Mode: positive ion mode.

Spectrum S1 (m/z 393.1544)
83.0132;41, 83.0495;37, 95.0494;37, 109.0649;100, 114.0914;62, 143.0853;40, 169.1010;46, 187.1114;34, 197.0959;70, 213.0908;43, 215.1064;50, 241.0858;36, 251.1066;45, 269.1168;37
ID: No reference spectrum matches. Formula: undetermined. By mass alone: 169.1010 C13H13+, 143.0853 C11H11+, 114.0914 C6H12NO+, 109.0649 C7H9O+, 95.0494 C6H7O+, 83.0495 C5H7O+, 83.0132 C4H3O2+. tR 157 s.

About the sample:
Organism or sample type: Euphorbiaceae
Instrument: Q-Exactive Plus
Preparation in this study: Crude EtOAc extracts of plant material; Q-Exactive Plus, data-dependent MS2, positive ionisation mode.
Extract: ethyl acetate
Setting: New Caledonia
Material: plant crude extract
Method: Q-Exactive Plus, ddMS2, positive mode
Data set: New Caledonian Euphorbiaceae part1
Tags: euphorbiaceae, new-caledonia
